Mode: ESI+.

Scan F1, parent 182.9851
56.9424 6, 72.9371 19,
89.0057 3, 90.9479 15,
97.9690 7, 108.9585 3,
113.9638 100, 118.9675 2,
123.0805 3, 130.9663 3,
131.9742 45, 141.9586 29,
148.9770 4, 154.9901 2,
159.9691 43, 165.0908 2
Likely inorganic or metal-containing ion. RT = 2.6 min

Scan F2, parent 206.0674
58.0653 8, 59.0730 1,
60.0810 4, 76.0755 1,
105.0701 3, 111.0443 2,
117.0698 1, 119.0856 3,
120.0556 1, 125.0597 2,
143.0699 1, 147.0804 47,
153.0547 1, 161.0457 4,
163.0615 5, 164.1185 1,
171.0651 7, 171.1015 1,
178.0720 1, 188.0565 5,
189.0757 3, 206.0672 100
Ion formula probably C8H8N5O2+. The call may need more than this one scan. RT = 2.5 min

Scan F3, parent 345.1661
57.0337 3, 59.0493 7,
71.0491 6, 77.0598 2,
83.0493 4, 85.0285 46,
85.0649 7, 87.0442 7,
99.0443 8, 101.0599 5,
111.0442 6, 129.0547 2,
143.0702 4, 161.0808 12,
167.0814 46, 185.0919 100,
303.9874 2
Tentative formulas, best first: C15H25N2O7+ (score 0.62, explains 98%). The first would be C15H24N2O7 as [M+H]+. Under C15H25N2O7+: peaks explained: 185.0919 C8H13N2O3+, 167.0814 C8H11N2O2+, 161.0808 C7H13O4+, 143.0702 C7H11O3+, 111.0442 C6H7O2+, 101.0599 C5H9O2+, 99.0443 C5H7O2+, 87.0442 C4H7O2+, 85.0649 C5H9O+, 85.0285 C4H5O2+, 71.0491 C4H7O+, 59.0493 C3H7O+. RT = 2.6 min

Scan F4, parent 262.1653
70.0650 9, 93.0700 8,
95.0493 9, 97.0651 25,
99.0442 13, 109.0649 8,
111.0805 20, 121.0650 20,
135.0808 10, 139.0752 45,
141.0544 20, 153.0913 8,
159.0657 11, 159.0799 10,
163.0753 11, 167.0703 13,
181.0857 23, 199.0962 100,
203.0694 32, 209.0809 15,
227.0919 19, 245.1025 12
Likely formula C12H20O5 ([M+NH4]+, ion C12H24NO5+). RT = 2.5 min.
Peak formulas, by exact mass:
  199.0962 C10H15O4+ loss of C2H9NO
  181.0857 C10H13O3+ loss of C2H11NO2
  167.0703 C9H11O3+ loss of C3H13NO2
  163.0753 C10H11O2+ loss of C2H13NO3
  159.0799 C11H11O+
  159.0657 C7H11O4+
  153.0913 C9H13O2+
  141.0544 C7H9O3+
  139.0752 C8H11O2+
  135.0808 C9H11O+
  121.0650 C8H9O+
  111.0805 C7H11O+
  109.0649 C7H9O+
  99.0442 C5H7O2+
  97.0651 C6H9O+
  95.0493 C6H7O+
  93.0700 C7H9+

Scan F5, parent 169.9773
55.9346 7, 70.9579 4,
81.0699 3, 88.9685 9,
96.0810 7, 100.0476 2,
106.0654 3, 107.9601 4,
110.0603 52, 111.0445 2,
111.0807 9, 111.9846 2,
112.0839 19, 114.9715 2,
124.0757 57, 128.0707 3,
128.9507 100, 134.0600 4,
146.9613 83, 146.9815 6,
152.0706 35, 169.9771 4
Probably not a sample metabolite as such: iron adduct ion, FeC4H6N2O2+. RT = 2.6 min

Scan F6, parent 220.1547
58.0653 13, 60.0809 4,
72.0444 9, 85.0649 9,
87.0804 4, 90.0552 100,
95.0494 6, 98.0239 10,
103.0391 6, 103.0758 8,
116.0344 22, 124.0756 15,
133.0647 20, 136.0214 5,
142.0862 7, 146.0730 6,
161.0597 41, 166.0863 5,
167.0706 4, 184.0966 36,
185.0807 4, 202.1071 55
Ion formula probably C10H22NO4+. A better scan would help confirm this. RT = 2.4 min

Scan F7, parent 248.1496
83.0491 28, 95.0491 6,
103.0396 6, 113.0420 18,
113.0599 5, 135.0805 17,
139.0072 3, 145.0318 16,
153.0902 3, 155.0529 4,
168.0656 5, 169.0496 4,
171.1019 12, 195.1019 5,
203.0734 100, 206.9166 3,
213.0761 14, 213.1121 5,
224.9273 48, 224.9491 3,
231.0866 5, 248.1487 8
Ion formula probably C11H22NO5+. Much of the strong signal is not assigned to this ion. RT = 2.2 min

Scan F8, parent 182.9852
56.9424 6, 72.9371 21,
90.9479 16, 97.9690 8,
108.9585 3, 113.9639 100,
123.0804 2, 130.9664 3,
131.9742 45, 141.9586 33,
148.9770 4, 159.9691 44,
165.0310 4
Likely inorganic or metal-containing ion. RT = 2.2 min

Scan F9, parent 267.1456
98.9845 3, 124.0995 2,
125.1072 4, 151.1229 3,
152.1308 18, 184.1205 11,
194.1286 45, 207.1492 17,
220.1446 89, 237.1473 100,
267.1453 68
Ion formula probably C11H23O7+. A better scan would help confirm this. Much of the strong signal is not assigned to this ion. RT = 2.3 min

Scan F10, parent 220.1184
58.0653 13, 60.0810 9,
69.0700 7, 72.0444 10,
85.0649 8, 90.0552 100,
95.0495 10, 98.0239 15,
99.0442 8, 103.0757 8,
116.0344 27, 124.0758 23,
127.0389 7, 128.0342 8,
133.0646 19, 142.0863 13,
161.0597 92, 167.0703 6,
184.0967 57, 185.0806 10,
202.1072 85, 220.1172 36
Likely pantothenic acid, CC(C)(CO)C(O)C(=O)NCCC(=O)O (C9H17NO5, [M+H]+). RT = 2.5 min.
Peak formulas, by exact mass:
  220.1172 C9H18NO5+ precursor
  202.1072 C9H16NO4+ loss of H2O
  185.0806 C9H13O4+ loss of H2O + NH3
  184.0967 C9H14NO3+ loss of 2 H2O
  167.0703 C9H11O3+ loss of 2 H2O + NH3
  142.0863 C7H12NO2+ loss of C2H6O3
  127.0389 C6H7O3+ loss of C3H11NO2
  124.0758 C7H10NO+ loss of C2H8O4
  116.0344 C4H6NO3+ (*C(=O)NCCC(=O)O)
  103.0757 C5H11O2+ (*C(O)C(C)(C)CO)
  99.0442 C5H7O2+
  98.0239 C4H4NO2+
  95.0495 C6H7O+
  90.0552 C3H8NO2+
  85.0649 C5H9O+
  72.0444 C3H6NO+
  69.0700 C5H9+
  60.0810 C3H10N+
  58.0653 C3H8N+
Ranked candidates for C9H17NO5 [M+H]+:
  pantothenic acid, CC(C)(CO)C(O)C(=O)NCCC(=O)O 77%
  CC(C)(CO)C(O)C(=O)OCCC(N)=O 5%
  something else 18%

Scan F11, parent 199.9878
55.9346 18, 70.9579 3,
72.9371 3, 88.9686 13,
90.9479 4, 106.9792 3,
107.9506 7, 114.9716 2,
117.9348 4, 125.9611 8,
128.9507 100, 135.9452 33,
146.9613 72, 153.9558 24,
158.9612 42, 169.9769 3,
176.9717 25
Likely inorganic or metal-containing ion. RT = 2.5 min

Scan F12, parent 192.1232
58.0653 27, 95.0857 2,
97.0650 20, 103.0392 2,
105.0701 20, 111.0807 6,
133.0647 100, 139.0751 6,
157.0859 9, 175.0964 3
Composition C8H18NO4+; not identified further. RT = 2.4 min

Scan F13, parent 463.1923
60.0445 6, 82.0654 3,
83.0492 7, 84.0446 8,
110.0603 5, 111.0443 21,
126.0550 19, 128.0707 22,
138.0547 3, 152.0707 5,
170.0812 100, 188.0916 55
Ion formula probably C19H31N2O11+. RT = 2.5 min.
Peak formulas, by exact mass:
  188.0916 C8H14NO4+
  170.0812 C8H12NO3+
  152.0707 C8H10NO2+
  128.0707 C6H10NO2+
  126.0550 C6H8NO2+
  111.0443 C6H7O2+
  110.0603 C6H8NO+
  84.0446 C4H6NO+
  83.0492 C5H7O+
  60.0445 C2H6NO+

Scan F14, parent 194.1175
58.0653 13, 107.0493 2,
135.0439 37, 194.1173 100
[M]+ of C11H16NO2; a weak lead is (4-carboxyphenyl)methyl-trimethylazanium, C[N+](C)(C)Cc1ccc(C(=O)O)cc1 or something close to it. RT = 2.2 min.
Peak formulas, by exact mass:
  194.1173 C11H16NO2+ precursor
  135.0439 C8H7O2+ loss of C3H9N
  107.0493 C7H7O+ loss of C4H9NO
  58.0653 C3H8N+
Ranked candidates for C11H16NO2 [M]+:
  (4-carboxyphenyl)methyl-trimethylazanium, C[N+](C)(C)Cc1ccc(C(=O)O)cc1 35%
  (3-carboxyphenyl)methyl-trimethylazanium, C[N+](C)(C)Cc1cccc(C(=O)O)c1 6%
  something else 59%

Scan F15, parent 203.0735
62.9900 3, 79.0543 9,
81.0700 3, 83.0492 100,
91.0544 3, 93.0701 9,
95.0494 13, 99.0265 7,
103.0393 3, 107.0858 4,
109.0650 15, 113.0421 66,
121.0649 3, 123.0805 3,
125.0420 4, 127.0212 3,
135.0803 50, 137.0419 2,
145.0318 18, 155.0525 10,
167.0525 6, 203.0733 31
Tentative formulas, best first: C9H15O3S+ (score 0.87, explains 100%). Under C9H15O3S+: fragments: 167.0525 C9H11OS+, 155.0525 C8H11OS+, 145.0318 C6H9O2S+, 135.0803 C9H11O+, 125.0420 C7H9S+, 113.0421 C6H9S+, 109.0650 C7H9O+, 107.0858 C8H11+, 99.0265 C5H7S+, 95.0494 C6H7O+, 93.0701 C7H9+, 83.0492 C5H7O+, 79.0543 C6H7+. RT = 2.2 min

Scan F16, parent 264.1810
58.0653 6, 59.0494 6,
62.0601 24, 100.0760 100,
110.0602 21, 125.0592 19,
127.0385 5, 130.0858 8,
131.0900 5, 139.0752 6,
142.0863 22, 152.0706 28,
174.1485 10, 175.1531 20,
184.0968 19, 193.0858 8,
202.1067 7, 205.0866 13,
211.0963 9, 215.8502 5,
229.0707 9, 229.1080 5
Ion formula probably C12H26NO5+. A better scan would help confirm this. RT = 2.2 min.
Peak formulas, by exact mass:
  202.1067 C9H16NO4+ loss of C3H10O
  184.0968 C9H14NO3+ loss of C3H12O2
  174.1485 C9H20NO2+ loss of C3H6O3
  142.0863 C7H12NO2+
  139.0752 C8H11O2+
  130.0858 C6H12NO2+
  127.0385 C6H7O3+
  125.0592 C7H9O2+
  110.0602 C6H8NO+
  100.0760 C5H10NO+
  62.0601 C2H8NO+
  59.0494 C3H7O+
  58.0653 C3H8N+

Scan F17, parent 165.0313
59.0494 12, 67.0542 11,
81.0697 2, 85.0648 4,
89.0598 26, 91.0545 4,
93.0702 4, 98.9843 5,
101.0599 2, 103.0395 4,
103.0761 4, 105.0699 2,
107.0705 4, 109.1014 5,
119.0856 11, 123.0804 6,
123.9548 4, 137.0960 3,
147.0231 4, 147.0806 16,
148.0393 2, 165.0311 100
Neutral losses: HPO3 to 85.0648, H3PO4 to 67.0542. Fragments with one fitting formula: 103.0395 C4H7O3+, 101.0599 C5H9O2+, 89.0598 C4H9O2+, 81.0697 C6H9+, 67.0542 C5H7+, 59.0494 C3H7O+. RT = 2.3 min

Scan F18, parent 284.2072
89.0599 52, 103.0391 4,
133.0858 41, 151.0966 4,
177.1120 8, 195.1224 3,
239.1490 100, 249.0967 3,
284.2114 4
[M+NH4]+ of C12H26O6; best candidate, uncertain: 3,6,9,12,15-Pentaoxaheptadecan-1-ol, CCOCCOCCOCCOCCOCCO. RT = 2.6 min.
Peak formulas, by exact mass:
  239.1490 C10H23O6+ loss of C2H7N
  133.0858 C6H13O3+
  89.0599 C4H9O2+
Ranked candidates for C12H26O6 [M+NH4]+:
  3,6,9,12,15-Pentaoxaheptadecan-1-ol, CCOCCOCCOCCOCCOCCO 54%
  something else 46%

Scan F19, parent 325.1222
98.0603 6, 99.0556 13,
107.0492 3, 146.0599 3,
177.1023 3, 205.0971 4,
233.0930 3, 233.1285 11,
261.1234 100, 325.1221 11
Likely formula C15H20N2O4S ([M+H]+, ion C15H21N2O4S+). RT = 2.5 min.
Peak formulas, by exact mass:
  325.1221 C15H21N2O4S+ precursor
  261.1234 C14H17N2O3+ loss of CH4OS
  233.1285 C13H17N2O2+ loss of C2H4O2S
  205.0971 C11H13N2O2+
  99.0556 C4H7N2O+
  98.0603 C5H8NO+

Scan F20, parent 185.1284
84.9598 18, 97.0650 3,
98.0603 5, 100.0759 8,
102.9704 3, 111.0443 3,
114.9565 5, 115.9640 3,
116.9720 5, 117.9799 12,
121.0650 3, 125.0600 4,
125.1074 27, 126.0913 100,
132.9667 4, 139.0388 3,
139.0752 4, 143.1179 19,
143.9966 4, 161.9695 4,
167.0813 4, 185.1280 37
Likely formula C9H16N2O2 ([M+H]+, ion C9H17N2O2+). RT = 2.6 min.
Peak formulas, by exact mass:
  185.1280 C9H17N2O2+ precursor
  143.1179 C7H15N2O+ loss of C2H2O
  126.0913 C7H12NO+ loss of C2H5NO
  125.1074 C7H13N2+ loss of C2H4O2
  100.0759 C5H10NO+ loss of C4H7NO
  98.0603 C5H8NO+ loss of C4H9NO
Ranked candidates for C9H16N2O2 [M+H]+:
  N-[3-(2-oxopyrrolidin-1-yl)propyl]acetamide, CC(=O)NCCCN1CCCC1=O 41%
  something else 59%

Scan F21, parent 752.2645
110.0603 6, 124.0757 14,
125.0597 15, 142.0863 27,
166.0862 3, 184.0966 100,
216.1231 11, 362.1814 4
Tentative formulas, best first: C28H50NO20S+ (score 0.49, explains 100%); C24H50NO25+ (score 0.49, explains 100%). Fragments with one fitting formula: 142.0863 C7H12NO2+, 125.0597 C7H9O2+, 124.0757 C7H10NO+, 110.0603 C6H8NO+. RT = 2.6 min

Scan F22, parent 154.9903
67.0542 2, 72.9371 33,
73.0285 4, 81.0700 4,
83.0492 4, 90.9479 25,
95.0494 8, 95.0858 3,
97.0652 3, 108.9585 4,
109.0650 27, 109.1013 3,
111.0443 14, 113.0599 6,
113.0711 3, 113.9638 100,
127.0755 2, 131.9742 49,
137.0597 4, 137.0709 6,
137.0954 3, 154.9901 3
Probably not a sample metabolite as such: iron adduct ion, FeC4H7N2O+. RT = 2.6 min

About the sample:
Organism listed for the study: Cyanobacteria
Acquired on: Q Exactive
Preparation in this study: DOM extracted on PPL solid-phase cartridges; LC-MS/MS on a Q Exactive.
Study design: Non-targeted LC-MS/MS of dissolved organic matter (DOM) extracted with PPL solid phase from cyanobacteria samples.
Material: dissolved organic matter PPL extract
Extract: PPL solid phase extraction
Title: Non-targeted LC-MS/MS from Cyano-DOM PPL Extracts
